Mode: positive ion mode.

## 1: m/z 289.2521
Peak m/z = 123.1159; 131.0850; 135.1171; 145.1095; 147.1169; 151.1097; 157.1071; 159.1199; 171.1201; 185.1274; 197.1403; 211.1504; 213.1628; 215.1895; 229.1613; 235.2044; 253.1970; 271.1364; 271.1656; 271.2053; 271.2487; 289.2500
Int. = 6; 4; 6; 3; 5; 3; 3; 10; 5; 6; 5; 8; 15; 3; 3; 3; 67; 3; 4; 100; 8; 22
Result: Tentative composition C20H33O+. A better scan would help confirm this. Some main peaks are unassigned, so the spectrum may be mixed. RT = 16.9 min

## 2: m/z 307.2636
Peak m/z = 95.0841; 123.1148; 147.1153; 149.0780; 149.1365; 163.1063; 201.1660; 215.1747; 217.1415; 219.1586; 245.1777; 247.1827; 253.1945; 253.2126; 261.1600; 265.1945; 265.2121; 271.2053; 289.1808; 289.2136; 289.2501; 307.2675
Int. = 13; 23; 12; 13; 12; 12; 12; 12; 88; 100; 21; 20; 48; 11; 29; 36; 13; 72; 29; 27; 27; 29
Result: The ion is C20H35O2+. A better scan would help confirm this. Some main peaks are unassigned, so the spectrum may be mixed. RT = 16.9 min

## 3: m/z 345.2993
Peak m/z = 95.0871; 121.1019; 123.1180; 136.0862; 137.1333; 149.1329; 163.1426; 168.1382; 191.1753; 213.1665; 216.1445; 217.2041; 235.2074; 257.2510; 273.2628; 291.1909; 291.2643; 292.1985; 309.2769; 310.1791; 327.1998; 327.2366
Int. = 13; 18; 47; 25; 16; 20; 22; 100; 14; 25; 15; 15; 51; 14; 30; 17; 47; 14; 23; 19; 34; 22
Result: By mass alone: 137.1333 C10H17+, 123.1180 C9H15+, 121.1019 C9H13+, 95.0871 C7H11+. RT = 16.9 min

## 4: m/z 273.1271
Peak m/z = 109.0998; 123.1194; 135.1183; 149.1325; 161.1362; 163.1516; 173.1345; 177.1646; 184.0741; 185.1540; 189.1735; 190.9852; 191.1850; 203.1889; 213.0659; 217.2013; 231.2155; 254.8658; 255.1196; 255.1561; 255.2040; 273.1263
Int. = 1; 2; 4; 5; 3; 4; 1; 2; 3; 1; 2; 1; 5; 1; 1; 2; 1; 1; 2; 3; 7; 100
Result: Mass differences fit H2O to 255.1196. By mass alone: 135.1183 C10H15+. RT = 16.9 min

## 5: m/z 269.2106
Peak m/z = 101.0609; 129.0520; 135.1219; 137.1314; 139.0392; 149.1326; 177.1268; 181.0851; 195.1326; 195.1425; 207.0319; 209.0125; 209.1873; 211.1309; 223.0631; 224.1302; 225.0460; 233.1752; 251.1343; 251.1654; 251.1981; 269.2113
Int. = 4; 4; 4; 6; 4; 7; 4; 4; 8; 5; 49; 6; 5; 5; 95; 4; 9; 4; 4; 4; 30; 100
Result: Tentative composition C16H29O3+. A better scan would help confirm this. RT = 16.9 min

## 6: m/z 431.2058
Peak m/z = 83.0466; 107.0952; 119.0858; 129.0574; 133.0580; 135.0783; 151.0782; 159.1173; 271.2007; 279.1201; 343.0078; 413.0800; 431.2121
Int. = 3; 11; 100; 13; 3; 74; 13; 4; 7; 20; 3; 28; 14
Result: The ion is C24H31O7+. A better scan would help confirm this. RT = 16.9 min

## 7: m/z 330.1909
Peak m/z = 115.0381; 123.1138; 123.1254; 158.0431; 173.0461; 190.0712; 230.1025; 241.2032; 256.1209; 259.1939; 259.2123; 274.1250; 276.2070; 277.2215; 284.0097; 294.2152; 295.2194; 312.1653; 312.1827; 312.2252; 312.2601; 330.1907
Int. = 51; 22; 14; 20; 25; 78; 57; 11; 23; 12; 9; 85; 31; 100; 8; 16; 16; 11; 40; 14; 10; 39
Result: Tentative composition C16H28NO6+. RT = 17.0 min

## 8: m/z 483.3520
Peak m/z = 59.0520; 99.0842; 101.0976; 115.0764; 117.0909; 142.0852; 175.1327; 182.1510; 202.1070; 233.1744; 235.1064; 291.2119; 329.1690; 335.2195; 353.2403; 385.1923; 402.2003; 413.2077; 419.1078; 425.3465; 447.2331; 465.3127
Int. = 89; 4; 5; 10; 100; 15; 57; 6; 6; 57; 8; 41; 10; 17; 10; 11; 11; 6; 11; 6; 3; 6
ann = -; -; C6H13O+; C6H11O2+; C6H13O2+; -; C9H19O3+; -; -; C12H25O4+; -; -; -; -; -; -; -; -; -; -; -; -
Result: Likely PPG (8), CC(O)COC(C)COC(C)COC(C)COC(C)COC(C)COC(C)COC(C)CO (C24H50O9, [M+H]+). Likely class: Organooxygen compounds. RT = 17.0 min.
Ranked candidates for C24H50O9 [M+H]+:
- PPG (8), CC(O)COC(C)COC(C)COC(C)COC(C)COC(C)COC(C)COC(C)CO: 83%
- CC(O)COC(C)COC(C)COC(C)COCC(C)OCC(C)OCC(C)OCC(C)O: 12%
- other: 5%

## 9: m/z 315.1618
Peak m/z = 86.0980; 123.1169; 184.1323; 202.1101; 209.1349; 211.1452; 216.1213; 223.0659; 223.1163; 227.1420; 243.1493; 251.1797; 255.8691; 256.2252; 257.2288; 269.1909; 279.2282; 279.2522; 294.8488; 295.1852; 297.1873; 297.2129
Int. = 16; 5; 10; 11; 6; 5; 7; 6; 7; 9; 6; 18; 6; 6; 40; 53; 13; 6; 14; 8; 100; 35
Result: Tentative composition C19H24ClN2+. A better scan would help confirm this. RT = 17.0 min

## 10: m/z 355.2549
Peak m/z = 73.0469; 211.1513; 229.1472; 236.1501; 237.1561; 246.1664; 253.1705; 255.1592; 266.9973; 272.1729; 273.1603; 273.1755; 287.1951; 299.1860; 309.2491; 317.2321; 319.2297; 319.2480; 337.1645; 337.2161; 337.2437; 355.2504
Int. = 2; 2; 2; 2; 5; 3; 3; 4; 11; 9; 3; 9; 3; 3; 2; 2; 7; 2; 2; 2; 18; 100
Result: Mass differences fit H2O to 337.2437, CH2O2 to 309.2491, C5H8 to 287.1951. RT = 17.1 min

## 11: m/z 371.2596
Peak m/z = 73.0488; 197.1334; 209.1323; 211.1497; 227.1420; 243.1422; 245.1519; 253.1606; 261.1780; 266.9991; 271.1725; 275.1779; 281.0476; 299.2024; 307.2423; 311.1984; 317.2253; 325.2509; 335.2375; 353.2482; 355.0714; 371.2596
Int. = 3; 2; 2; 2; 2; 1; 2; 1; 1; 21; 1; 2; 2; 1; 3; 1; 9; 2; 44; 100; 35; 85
ann = -; -; -; -; -; -; -; -; -; -; -; -; -; -; -; -; C24H29+; -; C24H31O+; C24H33O2+; -; C24H35O3+ (precursor)
Result: Tentative composition C24H35O3+. May be an in-source fragment. RT = 17.1 min

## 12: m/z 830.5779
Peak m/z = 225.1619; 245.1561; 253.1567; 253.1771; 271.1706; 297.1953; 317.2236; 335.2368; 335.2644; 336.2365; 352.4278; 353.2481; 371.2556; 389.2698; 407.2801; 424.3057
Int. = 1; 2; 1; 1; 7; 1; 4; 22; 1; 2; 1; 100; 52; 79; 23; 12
ann = -; -; -; -; C18H23O2+; -; -; C24H31O+; -; -; -; C24H33O2+; C24H35O3+; C24H37O4+; C24H39O5+; C24H42NO5+
Result: [2M+NH4]+ of C24H38O5; best candidate, uncertain: 3-alpha-7-beta-12-keto, CC(CCC(=O)O)C1CCC2C3C(O)CC4CC(O)CCC4(C)C3CC(=O)C12C. Another ion of the same compound would help confirm this. RT = 17.1 min

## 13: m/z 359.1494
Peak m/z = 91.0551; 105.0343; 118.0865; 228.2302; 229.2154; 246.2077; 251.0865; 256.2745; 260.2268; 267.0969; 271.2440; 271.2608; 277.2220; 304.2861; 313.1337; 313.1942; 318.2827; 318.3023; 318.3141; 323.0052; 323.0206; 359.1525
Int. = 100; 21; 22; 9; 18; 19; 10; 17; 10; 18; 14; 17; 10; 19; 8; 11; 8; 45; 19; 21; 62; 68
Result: Tentative composition C20H23O6+. A better scan would help confirm this. RT = 17.3 min

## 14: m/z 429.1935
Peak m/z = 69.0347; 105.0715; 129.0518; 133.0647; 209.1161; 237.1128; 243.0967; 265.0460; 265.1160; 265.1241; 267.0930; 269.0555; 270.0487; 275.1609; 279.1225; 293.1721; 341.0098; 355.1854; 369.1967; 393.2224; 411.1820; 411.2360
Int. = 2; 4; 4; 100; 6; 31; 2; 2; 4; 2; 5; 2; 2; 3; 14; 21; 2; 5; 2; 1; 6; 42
ann = -; C8H9+; -; C9H9O+; C12H17O3+; C13H17O4+; -; -; -; -; -; -; -; -; C15H19O5+; -; -; -; -; -; C24H27O6+; -
Result: Tentative composition C24H29O7+. A better scan would help confirm this. RT = 17.3 min

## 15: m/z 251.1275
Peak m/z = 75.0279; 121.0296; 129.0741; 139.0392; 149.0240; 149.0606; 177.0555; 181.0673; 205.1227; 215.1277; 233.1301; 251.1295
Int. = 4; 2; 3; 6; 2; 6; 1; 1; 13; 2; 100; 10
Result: Ion C14H19O4+, likely [M+H]+ of C14H18O4; structure open. Some main peaks are unassigned, so the spectrum may be mixed. RT = 17.4 min

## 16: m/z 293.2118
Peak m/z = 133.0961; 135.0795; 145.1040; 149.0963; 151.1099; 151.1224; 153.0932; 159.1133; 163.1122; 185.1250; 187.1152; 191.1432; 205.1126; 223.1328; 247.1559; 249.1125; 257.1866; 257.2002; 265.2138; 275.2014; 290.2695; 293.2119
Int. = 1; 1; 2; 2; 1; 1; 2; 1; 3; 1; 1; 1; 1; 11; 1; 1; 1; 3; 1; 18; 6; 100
ann = -; C9H11O+; -; C10H13O+; -; -; -; -; C11H15O+; -; -; C13H19O+; -; C13H19O3+; -; -; -; -; -; C18H27O2+; -; C18H29O3+ (precursor)
Result: Ion C18H29O3+, likely [M+H]+ of C18H28O3; structure open. RT = 17.4 min

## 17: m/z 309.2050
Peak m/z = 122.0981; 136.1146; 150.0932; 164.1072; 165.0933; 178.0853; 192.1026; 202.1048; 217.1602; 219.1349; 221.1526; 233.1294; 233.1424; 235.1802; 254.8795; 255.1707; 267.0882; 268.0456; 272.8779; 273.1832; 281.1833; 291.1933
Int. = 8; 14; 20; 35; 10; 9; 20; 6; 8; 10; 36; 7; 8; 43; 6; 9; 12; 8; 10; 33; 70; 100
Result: Tentative composition C18H29O4+. A better scan would help confirm this. RT = 17.4 min

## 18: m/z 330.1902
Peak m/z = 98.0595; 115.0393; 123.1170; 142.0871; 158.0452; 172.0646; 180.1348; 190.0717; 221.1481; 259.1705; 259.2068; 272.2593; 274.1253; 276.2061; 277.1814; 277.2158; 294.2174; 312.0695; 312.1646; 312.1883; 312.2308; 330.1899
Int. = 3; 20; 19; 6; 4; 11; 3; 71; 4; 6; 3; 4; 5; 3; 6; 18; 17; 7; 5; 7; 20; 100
ann = C5H8NO+; C5H7O3+; C9H15+; C7H12NO2+; C6H8NO4+; -; -; C7H12NO5+; -; -; -; -; -; -; -; -; -; -; -; -; -; C16H28NO6+ (precursor)
Result: Tentative composition C16H28NO6+. Another ion of the same compound would help confirm this. RT = 17.7 min

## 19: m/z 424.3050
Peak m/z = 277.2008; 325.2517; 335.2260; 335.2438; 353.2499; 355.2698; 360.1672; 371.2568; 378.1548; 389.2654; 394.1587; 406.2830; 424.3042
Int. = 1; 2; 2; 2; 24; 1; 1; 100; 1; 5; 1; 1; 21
ann = -; -; -; -; C24H33O2+; -; -; C24H35O3+; -; -; -; -; C24H42NO5+ (precursor)
Result: [M+NH4]+ of C24H38O5; best candidate, uncertain: 3-Dehydrocholic acid, CC(CCC(=O)O)C1CCC2C3C(O)CC4CC(=O)CCC4(C)C3CC(O)C12C. RT = 17.7 min.
Ranked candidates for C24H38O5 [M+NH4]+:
- 3-Dehydrocholic acid, CC(CCC(=O)O)C1CCC2C3C(O)CC4CC(=O)CCC4(C)C3CC(O)C12C: 67%
- other: 33%

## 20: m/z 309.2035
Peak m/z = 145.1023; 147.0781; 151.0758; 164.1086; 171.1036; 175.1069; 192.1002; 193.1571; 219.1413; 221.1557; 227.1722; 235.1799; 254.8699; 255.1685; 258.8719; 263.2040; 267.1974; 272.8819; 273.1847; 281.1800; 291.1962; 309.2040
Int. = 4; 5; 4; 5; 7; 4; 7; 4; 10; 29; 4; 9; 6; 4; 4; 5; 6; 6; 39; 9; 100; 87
ann = C11H13+; -; -; -; C9H15O3+; -; -; -; -; C14H21O2+; -; -; -; -; -; -; C16H27O3+; -; C18H25O2+; -; C18H27O3+; C18H29O4+ (precursor)
Result: Tentative composition C18H29O4+. A better scan would help confirm this. RT = 17.7 min

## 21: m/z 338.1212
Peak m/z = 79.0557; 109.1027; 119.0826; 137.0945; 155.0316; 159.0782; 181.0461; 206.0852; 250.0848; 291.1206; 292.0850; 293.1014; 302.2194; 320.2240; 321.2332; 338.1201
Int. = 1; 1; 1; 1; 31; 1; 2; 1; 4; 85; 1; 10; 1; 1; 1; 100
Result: Ion C14H21NNaO7+, likely [M+Na]+ of C14H21NO7; structure open. RT = 17.9 min

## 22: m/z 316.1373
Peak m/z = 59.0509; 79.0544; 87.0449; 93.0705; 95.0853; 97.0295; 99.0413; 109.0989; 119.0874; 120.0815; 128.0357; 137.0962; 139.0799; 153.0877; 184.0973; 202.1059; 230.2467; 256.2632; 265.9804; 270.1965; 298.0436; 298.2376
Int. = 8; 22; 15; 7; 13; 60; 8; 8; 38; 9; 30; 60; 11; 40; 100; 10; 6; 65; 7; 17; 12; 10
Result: Mass differences fit C5H8O4 to 184.0973. By mass alone: 120.0815 C8H10N+, 93.0705 C7H9+, 87.0449 C4H7O2+, 59.0509 C3H7O+. RT = 17.9 min

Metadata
Acquired on: TripleTOF 5600
Run type: pooled QC
Method: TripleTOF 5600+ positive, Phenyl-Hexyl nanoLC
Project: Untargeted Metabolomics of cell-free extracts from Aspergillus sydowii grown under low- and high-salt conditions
